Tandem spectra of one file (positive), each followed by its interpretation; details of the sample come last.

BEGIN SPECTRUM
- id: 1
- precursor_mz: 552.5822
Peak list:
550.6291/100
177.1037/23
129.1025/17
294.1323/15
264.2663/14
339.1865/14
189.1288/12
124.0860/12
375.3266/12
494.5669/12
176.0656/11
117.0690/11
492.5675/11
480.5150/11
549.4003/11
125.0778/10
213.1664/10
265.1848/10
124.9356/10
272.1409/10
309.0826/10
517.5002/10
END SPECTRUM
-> Low-mass fragments fit 129.1025 C6H13N2O+, 124.0860 C6H10N3+, 117.0690 C9H9+. No confident formula. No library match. It comes off at 13.2 min.

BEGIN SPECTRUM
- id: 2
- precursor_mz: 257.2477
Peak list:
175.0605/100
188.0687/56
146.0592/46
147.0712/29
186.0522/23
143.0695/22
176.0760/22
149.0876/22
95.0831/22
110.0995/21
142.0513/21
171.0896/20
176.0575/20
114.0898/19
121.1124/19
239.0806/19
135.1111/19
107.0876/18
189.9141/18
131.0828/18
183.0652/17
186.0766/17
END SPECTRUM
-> Ion formula probably C16H33O2+. Some main peaks are unassigned, so the spectrum may be mixed. It comes off at 9.1 min.

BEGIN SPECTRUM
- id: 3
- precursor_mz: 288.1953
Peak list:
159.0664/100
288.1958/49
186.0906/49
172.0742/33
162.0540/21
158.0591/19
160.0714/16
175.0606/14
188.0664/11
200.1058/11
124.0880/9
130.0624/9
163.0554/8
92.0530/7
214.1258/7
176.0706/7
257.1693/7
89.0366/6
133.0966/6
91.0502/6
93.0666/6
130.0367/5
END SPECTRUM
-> The ion is C18H26NO2+. A better scan would help confirm this. It comes off at 6.3 min.

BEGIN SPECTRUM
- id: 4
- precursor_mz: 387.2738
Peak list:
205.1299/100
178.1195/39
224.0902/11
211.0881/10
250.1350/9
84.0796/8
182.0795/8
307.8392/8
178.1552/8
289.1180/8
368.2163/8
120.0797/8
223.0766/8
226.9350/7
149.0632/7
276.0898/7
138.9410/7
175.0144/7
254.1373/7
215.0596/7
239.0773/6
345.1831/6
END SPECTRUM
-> The ion is C20H36N4NaO2+. A better scan would help confirm this. It comes off at 4.0 min.
Peak formulas, by exact mass: 205.1299 C10H18N2NaO+ | 178.1552 C7H20N3O2+ | 178.1195 C9H17NNaO+ | 120.0797 C8H10N+

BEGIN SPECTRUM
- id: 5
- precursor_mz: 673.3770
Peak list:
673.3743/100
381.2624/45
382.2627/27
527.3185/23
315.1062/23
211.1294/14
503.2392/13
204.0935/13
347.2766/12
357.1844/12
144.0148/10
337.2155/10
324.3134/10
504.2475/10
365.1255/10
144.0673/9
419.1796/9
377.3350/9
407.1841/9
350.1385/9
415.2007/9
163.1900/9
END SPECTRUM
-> The ion is C32H58NaO13+. A better scan would help confirm this. It comes off at 7.0 min.

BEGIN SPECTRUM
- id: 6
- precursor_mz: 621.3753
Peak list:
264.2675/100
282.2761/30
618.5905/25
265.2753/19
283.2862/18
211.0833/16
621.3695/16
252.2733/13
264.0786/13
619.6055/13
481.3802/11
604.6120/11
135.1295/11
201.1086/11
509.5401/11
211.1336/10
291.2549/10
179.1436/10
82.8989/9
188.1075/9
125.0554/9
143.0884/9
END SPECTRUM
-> No confident formula. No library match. It comes off at 10.6 min.

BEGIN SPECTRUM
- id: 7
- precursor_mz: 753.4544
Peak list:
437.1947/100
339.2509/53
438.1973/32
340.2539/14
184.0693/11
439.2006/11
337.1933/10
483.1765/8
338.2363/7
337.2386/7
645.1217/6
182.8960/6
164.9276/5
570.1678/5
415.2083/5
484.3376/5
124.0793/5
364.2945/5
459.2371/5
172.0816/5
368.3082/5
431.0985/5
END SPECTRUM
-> Ion formula probably C42H66NaO10+. It comes off at 6.5 min.
Peak formulas, by exact mass: 437.1947 C24H30NaO6+ | 337.2386 C20H33O4+

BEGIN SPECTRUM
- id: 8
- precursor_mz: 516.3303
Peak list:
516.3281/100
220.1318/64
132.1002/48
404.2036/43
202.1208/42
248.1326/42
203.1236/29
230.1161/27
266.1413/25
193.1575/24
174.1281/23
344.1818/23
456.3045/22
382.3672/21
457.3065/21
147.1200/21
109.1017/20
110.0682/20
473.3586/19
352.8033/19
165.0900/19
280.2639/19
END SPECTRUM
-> Ion formula probably C28H47NNaO6+. A better scan would help confirm this. It comes off at 9.0 min.

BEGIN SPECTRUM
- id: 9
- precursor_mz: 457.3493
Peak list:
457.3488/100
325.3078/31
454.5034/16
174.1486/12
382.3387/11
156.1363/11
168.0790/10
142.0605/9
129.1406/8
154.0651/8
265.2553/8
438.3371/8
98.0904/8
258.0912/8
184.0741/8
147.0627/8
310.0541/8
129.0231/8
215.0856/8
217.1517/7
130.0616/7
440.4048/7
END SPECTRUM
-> Losses from the precursor: C5H8O4 to 325.3078. Low-mass fragments fit 142.0605 C5H8N3O2+. No confident formula. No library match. It comes off at 8.4 min.

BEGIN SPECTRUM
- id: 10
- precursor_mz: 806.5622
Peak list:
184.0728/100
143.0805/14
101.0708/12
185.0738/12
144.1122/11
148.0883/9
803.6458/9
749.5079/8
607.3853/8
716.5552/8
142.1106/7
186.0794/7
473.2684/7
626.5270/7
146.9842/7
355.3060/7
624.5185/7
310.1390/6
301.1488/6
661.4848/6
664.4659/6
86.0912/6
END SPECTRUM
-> Low-mass fragments fit 144.1122 C6H14N3O+, 101.0708 C4H9N2O+. No confident formula. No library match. It comes off at 11.4 min.

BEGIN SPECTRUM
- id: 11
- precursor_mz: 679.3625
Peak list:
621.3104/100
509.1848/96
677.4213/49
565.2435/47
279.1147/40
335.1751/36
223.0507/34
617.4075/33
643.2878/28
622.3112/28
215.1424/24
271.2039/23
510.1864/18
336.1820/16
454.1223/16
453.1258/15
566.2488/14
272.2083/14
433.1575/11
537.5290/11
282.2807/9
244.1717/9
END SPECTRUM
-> No confident formula. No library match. It comes off at 9.8 min.

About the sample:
Source given for the study: Pseudomonas aeruginosa group
Mass spectrometer: maXis
Sample metadata: setting: pH 6.5; health: cystic fibrosis; material: sputum culture in artificial CF medium
Dataset: WinCF pH Experiments
Keywords: cystic fibrosis
MassIVE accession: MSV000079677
